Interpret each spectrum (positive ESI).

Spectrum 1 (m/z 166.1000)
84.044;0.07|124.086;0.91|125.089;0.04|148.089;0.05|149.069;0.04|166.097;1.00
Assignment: Peaks explained: 124.086 C6H10N3+, 84.044 C4H6NO+. Likely formula C8H11N3O ([M+H]+, ion C8H12N3O+). (p = 0.83). tR 9.8 min.
Ranked candidates for C8H11N3O [M+H]+: CC(=O)Nc1ccc(C)c(N)n1 (in silico): 0.08; N-(2,4-diaminophenyl)acetamide, CC(=O)Nc1ccc(N)cc1N: 0.08; CC(=O)Nc1nc(N)ccc1C (in silico): 0.04; CC(=O)Nc1cc(C)cc(N)n1 (in silico): 0.04; none of these: 0.76

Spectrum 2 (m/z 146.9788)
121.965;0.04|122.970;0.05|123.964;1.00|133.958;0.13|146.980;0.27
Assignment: Likely inorganic or metal-containing ion. (p = 0.80). tR 10.3 min.

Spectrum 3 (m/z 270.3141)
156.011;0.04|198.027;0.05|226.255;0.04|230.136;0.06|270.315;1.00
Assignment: Best ion formula, uncertain: C18H40N+. tR 9.8 min.

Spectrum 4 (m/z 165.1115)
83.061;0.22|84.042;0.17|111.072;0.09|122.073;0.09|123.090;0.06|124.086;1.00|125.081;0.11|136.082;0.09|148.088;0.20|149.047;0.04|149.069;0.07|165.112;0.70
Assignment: Best ion formula, uncertain: C6H14N4Na+. This spectrum alone may not be enough to confirm it. (p = 0.73). tR 9.6 min.

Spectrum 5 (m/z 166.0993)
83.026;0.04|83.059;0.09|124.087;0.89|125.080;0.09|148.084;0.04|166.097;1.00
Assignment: Fragment formulas: 124.087 C6H10N3+, 83.059 C4H7N2+. Likely formula C8H11N3O ([M+H]+, ion C8H12N3O+). (p = 0.83). tR 9.5 min.
Ranked candidates for C8H11N3O [M+H]+: N-(2,4-diaminophenyl)acetamide, CC(=O)Nc1ccc(N)cc1N: 0.06; CC(=O)Nc1ccc(C)c(N)n1 (in silico): 0.05; CC(=O)Nc1nc(N)ccc1C (in silico): 0.04; CC(=O)Nc1cc(C)cc(N)n1 (in silico): 0.04; none of these: 0.81

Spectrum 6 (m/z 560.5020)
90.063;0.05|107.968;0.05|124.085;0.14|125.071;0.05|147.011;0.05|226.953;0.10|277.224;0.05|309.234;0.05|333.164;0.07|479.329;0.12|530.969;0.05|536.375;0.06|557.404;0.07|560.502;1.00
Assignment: Best ion formula, uncertain: C36H66NO3+. A better scan would help confirm this. tR 10.0 min.

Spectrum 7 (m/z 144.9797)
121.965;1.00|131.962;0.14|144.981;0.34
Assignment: Likely inorganic or metal-containing ion. (p = 0.80). tR 9.9 min.

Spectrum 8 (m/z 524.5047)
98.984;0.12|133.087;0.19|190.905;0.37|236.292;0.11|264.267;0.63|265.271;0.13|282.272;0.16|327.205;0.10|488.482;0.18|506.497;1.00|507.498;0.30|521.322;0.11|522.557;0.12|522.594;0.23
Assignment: Neutral losses: 2 H2O to 488.482. Fragments: 488.482 C33H62NO+, 264.267 C18H34N+. The ion is C33H66NO3+. tR 9.6 min.

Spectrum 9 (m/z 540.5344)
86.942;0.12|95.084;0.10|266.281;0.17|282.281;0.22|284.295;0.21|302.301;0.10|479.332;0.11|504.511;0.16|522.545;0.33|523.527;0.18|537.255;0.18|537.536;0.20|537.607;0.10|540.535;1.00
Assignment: Neutral losses: 2 H2O to 504.511. Fragment formulas: 504.511 C34H66NO+, 284.295 C18H38NO+. Best ion formula, uncertain: C34H70NO3+. tR 10.2 min.

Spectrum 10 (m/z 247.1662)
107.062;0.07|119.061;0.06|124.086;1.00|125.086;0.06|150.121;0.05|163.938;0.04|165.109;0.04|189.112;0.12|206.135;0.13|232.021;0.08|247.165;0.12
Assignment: The ion is C12H19N6+. A better scan would help confirm this. (p = 0.96). tR 9.6 min.

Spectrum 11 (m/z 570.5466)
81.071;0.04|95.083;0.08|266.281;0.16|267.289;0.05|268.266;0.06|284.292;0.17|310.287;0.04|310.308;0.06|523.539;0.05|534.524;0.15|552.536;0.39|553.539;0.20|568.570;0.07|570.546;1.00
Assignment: Neutral losses: H2O to 552.536, 2 H2O to 534.524. Likely formula C35H71NO4 ([M+H]+, ion C35H72NO4+). A better scan would help confirm this. (p = 0.92). tR 9.6 min.

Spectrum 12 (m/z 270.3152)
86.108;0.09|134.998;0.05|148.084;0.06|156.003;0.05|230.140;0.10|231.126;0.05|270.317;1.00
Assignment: Best ion formula, uncertain: C18H40N+. tR 9.8 min.

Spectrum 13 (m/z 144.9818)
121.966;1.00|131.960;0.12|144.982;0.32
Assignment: Likely inorganic or metal-containing ion. (p = 0.80). tR 9.8 min.

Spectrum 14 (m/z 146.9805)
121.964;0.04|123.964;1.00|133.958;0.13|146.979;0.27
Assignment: Likely inorganic or metal-containing ion. (p = 0.80). tR 10.2 min.

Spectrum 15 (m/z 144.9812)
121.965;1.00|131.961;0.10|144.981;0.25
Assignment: Best ion formula, uncertain: C2H7ClO3P+. A better scan would help confirm this. Much of the strong signal is not assigned to this ion. tR 10.2 min.

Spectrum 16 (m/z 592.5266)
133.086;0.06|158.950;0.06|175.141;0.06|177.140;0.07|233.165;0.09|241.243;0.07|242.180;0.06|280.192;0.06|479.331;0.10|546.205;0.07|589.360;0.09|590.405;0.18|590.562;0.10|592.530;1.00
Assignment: Best ion formula, uncertain: C37H70NO4+. A better scan would help confirm this. tR 9.7 min.

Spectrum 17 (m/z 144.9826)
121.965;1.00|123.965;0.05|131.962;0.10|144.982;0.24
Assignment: Likely inorganic or metal-containing ion. (p = 0.80). tR 9.9 min.

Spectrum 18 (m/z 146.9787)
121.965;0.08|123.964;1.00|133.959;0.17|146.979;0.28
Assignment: Likely inorganic or metal-containing ion. (p = 0.80). tR 10.0 min.

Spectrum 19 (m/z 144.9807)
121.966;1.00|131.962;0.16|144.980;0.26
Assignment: Likely inorganic or metal-containing ion. (p = 0.80). tR 10.1 min.

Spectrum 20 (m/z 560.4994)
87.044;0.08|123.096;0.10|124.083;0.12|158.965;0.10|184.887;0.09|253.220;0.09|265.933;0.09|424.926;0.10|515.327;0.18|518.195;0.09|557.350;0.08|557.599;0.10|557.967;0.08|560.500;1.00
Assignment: Best ion formula, uncertain: C36H66NO3+. A better scan would help confirm this. tR 10.0 min.

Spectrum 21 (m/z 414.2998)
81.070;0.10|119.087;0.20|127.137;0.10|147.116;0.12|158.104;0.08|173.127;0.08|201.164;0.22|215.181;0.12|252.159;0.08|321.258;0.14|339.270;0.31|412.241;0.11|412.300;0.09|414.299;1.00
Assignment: Main product ions: 321.258 C24H33+, 201.164 C15H21+. The ion is C26H40NO3+. tR 9.6 min.

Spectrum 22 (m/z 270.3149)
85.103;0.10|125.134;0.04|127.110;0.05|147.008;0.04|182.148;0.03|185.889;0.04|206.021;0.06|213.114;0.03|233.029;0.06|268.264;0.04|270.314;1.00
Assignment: The ion is C18H40N+. tR 9.8 min.

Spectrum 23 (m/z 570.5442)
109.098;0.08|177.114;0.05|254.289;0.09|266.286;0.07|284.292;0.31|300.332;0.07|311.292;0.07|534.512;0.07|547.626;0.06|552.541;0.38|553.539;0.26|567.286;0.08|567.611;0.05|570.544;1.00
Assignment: Best ion formula, uncertain: C35H72NO4+. tR 9.7 min.

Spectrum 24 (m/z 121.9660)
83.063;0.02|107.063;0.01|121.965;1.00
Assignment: Likely inorganic or metal-containing ion. A better scan would help confirm this. (p = 0.64). tR 10.3 min.

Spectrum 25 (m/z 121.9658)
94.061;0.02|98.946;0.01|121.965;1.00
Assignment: Likely inorganic or metal-containing ion. A better scan would help confirm this. (p = 0.69). tR 10.3 min.

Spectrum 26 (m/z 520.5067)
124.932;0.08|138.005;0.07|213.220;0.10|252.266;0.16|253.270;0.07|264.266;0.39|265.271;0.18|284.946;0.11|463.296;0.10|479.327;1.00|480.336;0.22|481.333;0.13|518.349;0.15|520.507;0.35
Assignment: The ion is C34H66NO2+. A better scan would help confirm this. Much of the strong signal is not assigned to this ion. tR 10.0 min.

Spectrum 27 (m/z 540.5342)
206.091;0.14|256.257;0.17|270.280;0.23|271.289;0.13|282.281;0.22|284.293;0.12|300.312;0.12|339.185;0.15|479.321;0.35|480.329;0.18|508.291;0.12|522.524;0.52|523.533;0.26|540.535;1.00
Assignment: Neutral losses: H2O to 522.524. Main product ions: 522.524 C34H68NO2+, 270.280 C17H36NO+. Best ion formula, uncertain: C34H70NO3+. tR 10.2 min.

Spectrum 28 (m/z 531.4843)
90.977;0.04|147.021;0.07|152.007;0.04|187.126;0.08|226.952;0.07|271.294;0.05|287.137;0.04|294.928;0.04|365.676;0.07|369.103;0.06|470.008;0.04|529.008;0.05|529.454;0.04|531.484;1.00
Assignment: Best ion formula, uncertain: C32H64N2NaO2+. Another ion of the same compound would help confirm this. tR 9.7 min.

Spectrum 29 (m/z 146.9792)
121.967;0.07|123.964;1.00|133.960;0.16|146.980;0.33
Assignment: Likely inorganic or metal-containing ion. (p = 0.80). tR 10.4 min.

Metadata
Source: Homo sapiens
Mass spectrometer: maXis
Preparation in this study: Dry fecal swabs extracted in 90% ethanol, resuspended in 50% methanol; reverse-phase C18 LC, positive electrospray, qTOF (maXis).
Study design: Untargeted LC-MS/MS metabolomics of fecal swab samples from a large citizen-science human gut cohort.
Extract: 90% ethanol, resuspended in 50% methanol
Clinical group: unhealthy (not otherwise specified)
Material: feces
Data set: AmericanGut3K dataset
